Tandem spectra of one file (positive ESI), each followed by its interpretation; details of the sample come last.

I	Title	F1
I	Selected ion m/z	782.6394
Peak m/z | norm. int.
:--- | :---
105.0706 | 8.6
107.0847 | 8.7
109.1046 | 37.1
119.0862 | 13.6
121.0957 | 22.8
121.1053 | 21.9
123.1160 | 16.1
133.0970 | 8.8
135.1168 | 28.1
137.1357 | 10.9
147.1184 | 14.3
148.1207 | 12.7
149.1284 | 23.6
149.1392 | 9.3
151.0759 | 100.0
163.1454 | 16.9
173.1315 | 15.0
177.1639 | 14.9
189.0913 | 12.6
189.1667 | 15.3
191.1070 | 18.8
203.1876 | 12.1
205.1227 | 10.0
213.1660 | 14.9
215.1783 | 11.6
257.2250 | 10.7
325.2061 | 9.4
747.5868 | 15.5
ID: Low-mass fragments fit 119.0862 C9H11+, 105.0706 C8H9+. It comes off at 6.0 min. Collision energy 20.

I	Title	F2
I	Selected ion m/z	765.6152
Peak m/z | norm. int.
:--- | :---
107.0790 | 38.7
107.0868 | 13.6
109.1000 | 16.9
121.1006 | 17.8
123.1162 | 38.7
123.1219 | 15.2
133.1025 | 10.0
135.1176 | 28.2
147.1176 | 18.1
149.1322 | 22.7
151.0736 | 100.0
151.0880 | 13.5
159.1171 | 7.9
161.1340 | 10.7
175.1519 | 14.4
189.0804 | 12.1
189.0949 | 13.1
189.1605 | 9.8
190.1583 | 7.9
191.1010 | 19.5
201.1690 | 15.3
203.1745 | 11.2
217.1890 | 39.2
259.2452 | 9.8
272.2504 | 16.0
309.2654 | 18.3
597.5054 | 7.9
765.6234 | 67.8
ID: Low-mass fragments fit 159.1171 C12H15+, 147.1176 C11H15+. It comes off at 6.0 min. Collision energy 20.

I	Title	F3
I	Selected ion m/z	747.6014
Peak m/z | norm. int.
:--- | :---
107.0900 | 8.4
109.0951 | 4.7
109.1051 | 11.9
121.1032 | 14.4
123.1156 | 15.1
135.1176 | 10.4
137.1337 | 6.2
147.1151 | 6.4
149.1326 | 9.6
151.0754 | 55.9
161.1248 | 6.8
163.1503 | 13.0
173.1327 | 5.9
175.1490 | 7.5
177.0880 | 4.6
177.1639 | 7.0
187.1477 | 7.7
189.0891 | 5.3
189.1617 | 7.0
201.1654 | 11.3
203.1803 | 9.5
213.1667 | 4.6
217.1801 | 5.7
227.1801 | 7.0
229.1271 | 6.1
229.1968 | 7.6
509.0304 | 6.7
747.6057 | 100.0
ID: Low-mass fragments fit 173.1327 C13H17+. It comes off at 6.0 min. Collision energy 20.

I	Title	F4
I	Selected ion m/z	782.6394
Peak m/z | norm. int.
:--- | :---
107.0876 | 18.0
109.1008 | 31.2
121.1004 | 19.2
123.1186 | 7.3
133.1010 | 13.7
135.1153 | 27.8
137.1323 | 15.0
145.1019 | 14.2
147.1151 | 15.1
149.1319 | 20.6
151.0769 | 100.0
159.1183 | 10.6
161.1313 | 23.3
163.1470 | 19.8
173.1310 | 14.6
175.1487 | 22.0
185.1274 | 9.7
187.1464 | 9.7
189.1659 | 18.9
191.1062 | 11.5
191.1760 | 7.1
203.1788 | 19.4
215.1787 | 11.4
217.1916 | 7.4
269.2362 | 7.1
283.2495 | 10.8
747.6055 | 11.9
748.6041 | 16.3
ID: Losses from the precursor: H2O + NH3 to 747.6055. Low-mass fragments fit 145.1019 C11H13+, 137.1323 C10H17+, 109.1008 C8H13+. It comes off at 6.0 min. Collision energy 20.

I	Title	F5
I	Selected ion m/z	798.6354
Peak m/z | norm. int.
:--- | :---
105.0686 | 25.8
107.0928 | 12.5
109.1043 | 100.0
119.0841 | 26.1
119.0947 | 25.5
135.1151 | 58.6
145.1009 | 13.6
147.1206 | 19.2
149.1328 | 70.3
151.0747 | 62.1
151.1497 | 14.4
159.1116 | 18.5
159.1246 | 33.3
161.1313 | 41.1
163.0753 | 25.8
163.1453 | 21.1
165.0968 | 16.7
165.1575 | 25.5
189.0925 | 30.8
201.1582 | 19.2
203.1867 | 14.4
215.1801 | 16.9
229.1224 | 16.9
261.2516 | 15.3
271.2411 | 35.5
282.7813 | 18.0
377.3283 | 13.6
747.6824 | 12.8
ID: Low-mass fragments fit 145.1009 C11H13+. It comes off at 6.0 min. Collision energy 20.

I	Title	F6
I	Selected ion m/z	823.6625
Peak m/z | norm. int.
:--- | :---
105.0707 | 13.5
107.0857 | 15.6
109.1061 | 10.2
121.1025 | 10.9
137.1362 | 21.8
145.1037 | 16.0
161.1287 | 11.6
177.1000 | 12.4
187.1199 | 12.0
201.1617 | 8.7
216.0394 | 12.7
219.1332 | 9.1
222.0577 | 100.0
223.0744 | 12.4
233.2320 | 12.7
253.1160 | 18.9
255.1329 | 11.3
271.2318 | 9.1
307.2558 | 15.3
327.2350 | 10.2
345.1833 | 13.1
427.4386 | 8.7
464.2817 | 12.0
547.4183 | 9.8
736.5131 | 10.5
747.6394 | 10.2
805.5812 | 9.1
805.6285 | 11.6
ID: Low-mass fragments fit 107.0857 C8H11+, 105.0707 C8H9+. It comes off at 6.1 min. Collision energy 20.

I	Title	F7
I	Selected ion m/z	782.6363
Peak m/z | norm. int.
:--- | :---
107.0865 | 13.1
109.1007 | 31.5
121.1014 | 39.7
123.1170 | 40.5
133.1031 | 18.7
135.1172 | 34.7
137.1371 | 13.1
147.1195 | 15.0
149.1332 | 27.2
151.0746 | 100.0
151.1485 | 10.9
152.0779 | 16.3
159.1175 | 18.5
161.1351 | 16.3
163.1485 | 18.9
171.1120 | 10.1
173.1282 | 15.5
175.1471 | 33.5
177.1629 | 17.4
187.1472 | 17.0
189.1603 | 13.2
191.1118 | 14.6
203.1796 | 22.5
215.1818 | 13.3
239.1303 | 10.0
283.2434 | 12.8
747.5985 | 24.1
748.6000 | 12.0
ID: Low-mass fragments fit 163.1485 C12H19+, 159.1175 C12H15+, 151.1485 C11H19+, 109.1007 C8H13+, 107.0865 C8H11+. It comes off at 6.1 min. Collision energy 20.

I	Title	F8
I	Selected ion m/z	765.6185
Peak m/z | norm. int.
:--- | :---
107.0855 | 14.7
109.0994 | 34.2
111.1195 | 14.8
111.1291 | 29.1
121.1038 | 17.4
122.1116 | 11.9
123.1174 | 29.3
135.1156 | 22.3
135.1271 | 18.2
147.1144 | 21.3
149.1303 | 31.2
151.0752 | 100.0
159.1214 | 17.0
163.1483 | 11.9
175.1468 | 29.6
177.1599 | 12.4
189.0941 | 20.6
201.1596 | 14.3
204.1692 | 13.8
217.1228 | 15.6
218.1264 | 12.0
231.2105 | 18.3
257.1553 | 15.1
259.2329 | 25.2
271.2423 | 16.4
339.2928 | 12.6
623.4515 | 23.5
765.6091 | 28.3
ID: Low-mass fragments fit 163.1483 C12H19+, 107.0855 C8H11+. It comes off at 6.1 min. Collision energy 20.

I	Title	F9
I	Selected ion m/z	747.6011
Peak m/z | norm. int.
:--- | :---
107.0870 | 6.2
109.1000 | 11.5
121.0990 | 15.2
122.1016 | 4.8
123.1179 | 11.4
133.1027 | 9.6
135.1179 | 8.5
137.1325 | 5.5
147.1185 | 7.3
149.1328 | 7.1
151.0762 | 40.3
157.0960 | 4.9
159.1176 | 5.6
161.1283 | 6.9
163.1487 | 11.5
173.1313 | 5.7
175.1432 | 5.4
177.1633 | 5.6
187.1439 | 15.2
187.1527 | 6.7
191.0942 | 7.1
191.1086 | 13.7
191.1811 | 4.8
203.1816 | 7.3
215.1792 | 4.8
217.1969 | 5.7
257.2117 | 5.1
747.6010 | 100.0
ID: Low-mass fragments fit 163.1487 C12H19+, 159.1176 C12H15+, 137.1325 C10H17+. It comes off at 6.1 min. Collision energy 20.

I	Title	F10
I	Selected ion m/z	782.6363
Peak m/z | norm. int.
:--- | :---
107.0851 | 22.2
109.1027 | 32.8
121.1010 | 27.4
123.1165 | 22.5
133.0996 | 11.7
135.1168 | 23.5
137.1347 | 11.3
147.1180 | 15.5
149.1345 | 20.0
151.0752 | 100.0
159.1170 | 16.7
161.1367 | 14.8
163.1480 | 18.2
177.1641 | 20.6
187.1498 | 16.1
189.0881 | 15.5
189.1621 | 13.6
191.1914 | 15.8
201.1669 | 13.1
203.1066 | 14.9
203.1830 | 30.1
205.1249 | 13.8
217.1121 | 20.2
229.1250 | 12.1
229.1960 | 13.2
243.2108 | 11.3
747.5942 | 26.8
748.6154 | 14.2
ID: Low-mass fragments fit 163.1480 C12H19+, 159.1170 C12H15+, 147.1180 C11H15+, 107.0851 C8H11+. It comes off at 6.1 min. Collision energy 20.

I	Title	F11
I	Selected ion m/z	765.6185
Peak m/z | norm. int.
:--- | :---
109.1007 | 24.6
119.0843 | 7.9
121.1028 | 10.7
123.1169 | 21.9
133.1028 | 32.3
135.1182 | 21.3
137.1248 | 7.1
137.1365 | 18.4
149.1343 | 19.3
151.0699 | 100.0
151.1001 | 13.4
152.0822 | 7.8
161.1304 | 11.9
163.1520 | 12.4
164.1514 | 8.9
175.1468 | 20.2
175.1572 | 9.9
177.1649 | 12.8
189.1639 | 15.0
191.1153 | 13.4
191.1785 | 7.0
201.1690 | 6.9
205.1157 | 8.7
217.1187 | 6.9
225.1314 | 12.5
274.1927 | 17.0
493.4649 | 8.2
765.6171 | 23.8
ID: Low-mass fragments fit 109.1007 C8H13+. It comes off at 6.1 min. Collision energy 20.

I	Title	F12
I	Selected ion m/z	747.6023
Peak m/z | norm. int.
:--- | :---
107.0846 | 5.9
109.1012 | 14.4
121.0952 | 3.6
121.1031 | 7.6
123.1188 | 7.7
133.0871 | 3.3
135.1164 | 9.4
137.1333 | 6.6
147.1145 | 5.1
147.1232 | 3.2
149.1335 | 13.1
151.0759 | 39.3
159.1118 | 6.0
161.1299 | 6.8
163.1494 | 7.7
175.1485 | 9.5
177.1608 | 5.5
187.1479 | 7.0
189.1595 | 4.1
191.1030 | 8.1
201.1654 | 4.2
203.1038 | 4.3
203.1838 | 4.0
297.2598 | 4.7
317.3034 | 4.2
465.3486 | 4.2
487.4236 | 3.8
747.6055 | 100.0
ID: Low-mass fragments fit 163.1494 C12H19+, 147.1232 C5H15N4O+, 137.1333 C10H17+, 109.1012 C8H13+. It comes off at 6.1 min. Collision energy 20.

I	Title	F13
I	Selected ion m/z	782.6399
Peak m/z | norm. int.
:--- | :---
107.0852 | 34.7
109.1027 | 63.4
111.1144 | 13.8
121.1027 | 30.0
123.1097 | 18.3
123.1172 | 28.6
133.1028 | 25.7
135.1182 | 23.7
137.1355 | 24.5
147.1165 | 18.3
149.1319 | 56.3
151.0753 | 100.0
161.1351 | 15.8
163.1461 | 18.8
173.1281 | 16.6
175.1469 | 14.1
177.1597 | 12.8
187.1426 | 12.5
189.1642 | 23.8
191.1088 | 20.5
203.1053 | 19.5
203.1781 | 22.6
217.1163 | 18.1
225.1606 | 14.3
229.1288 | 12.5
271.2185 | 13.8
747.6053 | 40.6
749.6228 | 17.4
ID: Losses from the precursor: H2O + NH3 to 747.6053. Low-mass fragments fit 147.1165 C11H15+, 107.0852 C8H11+. It comes off at 6.1 min. Collision energy 20.

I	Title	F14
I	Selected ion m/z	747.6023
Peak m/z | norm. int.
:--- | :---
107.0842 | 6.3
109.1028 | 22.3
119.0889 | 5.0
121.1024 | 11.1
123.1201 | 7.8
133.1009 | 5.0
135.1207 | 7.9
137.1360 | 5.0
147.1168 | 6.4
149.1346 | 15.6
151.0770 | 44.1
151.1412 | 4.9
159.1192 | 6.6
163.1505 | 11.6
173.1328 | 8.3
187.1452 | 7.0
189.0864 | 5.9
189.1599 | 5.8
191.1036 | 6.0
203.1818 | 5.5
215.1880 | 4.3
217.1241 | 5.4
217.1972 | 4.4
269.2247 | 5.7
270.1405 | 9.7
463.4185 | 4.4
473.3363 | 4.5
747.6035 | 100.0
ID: Low-mass fragments fit 173.1328 C13H17+, 147.1168 C11H15+. It comes off at 6.1 min. Collision energy 20.

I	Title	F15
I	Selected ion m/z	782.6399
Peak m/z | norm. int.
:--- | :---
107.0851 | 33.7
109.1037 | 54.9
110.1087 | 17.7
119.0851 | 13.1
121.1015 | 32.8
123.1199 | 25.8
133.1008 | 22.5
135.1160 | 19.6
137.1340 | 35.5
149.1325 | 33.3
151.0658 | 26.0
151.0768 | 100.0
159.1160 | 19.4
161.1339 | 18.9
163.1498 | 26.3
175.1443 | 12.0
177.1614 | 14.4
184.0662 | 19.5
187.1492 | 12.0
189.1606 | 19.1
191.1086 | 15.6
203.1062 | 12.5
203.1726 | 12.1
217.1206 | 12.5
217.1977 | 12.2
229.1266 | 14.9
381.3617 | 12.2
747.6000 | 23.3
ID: Low-mass fragments fit 119.0851 C9H11+, 107.0851 C8H11+. It comes off at 6.1 min. Collision energy 20.

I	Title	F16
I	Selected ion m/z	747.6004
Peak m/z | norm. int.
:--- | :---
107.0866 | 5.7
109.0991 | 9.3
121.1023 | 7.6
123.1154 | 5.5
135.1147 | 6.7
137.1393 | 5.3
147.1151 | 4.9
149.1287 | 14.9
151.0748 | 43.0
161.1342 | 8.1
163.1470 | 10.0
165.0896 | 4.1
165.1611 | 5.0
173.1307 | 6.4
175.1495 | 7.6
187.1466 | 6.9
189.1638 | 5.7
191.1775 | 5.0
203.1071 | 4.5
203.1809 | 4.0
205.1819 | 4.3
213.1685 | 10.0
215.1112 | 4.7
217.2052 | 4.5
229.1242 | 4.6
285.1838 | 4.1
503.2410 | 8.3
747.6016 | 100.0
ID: Low-mass fragments fit 107.0866 C8H11+. It comes off at 6.1 min. Collision energy 20.

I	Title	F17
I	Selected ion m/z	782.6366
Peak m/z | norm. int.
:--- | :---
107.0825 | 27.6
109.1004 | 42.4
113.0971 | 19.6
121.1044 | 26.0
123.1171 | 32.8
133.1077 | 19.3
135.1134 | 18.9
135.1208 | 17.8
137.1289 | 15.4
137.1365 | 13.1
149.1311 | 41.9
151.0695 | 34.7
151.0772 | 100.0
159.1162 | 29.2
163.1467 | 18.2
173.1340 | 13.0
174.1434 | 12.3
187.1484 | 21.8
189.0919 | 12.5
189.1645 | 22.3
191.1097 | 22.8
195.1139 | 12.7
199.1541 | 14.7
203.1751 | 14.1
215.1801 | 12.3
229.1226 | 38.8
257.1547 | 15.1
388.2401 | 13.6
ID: Low-mass fragments fit 113.0971 C7H13O+. It comes off at 6.1 min. Collision energy 20.

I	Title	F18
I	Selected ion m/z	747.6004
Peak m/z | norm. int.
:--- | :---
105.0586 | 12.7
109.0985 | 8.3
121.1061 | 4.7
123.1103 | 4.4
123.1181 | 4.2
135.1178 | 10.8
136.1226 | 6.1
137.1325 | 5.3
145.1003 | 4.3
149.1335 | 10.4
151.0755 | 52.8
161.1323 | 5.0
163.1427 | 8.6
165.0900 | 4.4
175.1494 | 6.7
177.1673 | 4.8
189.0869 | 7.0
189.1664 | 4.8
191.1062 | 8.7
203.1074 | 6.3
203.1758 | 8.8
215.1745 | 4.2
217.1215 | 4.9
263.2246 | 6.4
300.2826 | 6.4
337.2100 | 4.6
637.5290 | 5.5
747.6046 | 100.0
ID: Low-mass fragments fit 161.1323 C12H17+, 137.1325 C10H17+. It comes off at 6.2 min. Collision energy 20.

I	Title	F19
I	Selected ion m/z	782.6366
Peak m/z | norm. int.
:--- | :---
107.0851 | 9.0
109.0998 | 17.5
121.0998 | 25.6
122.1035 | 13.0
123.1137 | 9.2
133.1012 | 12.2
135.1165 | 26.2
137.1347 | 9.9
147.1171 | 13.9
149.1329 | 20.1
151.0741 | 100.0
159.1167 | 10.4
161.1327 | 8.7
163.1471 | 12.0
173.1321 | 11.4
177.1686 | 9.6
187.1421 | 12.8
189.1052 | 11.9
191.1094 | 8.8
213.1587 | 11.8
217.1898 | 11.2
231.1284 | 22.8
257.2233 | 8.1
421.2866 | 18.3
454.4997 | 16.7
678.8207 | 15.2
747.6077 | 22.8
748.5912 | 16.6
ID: Losses from the precursor: H2O + NH3 to 747.6077. Low-mass fragments fit 173.1321 C13H17+, 161.1327 C12H17+, 159.1167 C12H15+, 147.1171 C11H15+, 107.0851 C8H11+. It comes off at 6.2 min. Collision energy 20.

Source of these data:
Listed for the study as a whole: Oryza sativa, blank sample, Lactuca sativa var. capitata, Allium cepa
Instrument: Waters Xevo G2 Q-Tof
This injection: organism: Laurus nobilis; tissue: leaf
Title: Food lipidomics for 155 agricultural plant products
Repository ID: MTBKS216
